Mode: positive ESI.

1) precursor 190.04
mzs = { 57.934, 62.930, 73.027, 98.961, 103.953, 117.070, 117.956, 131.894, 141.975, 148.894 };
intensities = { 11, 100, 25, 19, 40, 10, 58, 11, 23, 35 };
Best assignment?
Likely inorganic or metal-containing ion. A better scan would help confirm this. RT = 1070 s

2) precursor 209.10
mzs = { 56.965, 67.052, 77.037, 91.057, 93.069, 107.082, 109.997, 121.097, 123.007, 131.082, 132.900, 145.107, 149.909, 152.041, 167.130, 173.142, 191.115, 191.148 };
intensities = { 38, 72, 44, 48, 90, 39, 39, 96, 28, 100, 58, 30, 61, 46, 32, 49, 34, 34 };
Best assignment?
Likely inorganic or metal-containing ion. A better scan would help confirm this. RT = 1071 s

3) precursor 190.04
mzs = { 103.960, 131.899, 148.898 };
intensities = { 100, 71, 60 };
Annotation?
Likely inorganic or metal-containing ion. A better scan would help confirm this. RT = 1079 s

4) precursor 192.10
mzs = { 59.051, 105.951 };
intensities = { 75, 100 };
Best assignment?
Likely inorganic or metal-containing ion. A better scan would help confirm this. RT = 1080 s

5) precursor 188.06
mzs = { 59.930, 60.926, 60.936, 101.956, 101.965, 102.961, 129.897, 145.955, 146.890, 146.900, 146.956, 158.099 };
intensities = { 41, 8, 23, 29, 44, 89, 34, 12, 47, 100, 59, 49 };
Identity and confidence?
Likely inorganic or metal-containing ion. A better scan would help confirm this. RT = 1081 s

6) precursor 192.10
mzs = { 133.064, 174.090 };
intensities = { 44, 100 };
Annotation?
Likely inorganic or metal-containing ion. A better scan would help confirm this. RT = 1082 s

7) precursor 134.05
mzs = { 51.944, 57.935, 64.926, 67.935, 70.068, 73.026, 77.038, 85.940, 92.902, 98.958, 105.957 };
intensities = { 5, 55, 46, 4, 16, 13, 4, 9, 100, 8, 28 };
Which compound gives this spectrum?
Likely inorganic or metal-containing ion. RT = 1084 s

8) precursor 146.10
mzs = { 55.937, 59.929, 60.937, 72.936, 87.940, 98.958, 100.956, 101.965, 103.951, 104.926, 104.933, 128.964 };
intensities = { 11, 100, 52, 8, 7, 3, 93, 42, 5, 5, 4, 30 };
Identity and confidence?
Likely inorganic or metal-containing ion. RT = 1084 s

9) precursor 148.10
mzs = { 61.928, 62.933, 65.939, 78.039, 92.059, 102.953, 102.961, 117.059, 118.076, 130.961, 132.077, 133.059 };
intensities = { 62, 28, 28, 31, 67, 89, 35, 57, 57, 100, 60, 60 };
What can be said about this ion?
Likely inorganic or metal-containing ion. A better scan would help confirm this. RT = 1094 s

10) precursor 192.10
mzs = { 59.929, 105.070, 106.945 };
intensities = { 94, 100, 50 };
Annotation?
Likely inorganic or metal-containing ion. A better scan would help confirm this. RT = 1096 s

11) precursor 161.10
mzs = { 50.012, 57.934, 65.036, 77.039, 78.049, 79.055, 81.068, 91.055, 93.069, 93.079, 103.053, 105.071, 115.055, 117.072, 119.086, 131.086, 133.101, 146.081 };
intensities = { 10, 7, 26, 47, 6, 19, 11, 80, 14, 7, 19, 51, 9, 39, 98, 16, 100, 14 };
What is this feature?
No annotation. The spectrum may be mixed. RT = 1097 s

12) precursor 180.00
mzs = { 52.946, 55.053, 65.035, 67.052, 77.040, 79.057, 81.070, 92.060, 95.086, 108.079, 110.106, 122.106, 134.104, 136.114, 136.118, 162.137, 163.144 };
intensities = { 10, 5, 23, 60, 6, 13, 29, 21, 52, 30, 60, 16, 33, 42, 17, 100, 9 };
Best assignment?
Unknown. RT = 1097 s

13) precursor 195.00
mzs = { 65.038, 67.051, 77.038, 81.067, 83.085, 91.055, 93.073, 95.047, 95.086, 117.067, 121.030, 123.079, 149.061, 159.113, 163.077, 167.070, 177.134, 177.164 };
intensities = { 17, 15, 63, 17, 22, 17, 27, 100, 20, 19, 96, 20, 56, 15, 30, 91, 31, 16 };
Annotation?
Not annotated. RT = 1097 s

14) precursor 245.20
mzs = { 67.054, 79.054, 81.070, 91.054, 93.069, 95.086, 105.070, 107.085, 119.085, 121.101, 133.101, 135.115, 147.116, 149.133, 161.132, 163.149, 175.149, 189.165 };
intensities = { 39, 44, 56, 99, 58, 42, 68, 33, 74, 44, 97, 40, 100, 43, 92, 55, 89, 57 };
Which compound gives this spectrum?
Likely inorganic or metal-containing ion. A better scan would help confirm this. RT = 1097 s

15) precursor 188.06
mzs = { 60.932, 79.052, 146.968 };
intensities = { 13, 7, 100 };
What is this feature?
Likely inorganic or metal-containing ion. A better scan would help confirm this. RT = 1098 s

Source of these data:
Source: Mus musculus
Acquired on: ABI Sciex 5600 TripleTOF
Preparation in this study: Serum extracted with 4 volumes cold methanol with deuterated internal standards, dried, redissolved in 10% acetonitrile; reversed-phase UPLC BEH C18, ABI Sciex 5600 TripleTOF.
Treatment: untreated control
Material: serum
Genotype: wild type
Run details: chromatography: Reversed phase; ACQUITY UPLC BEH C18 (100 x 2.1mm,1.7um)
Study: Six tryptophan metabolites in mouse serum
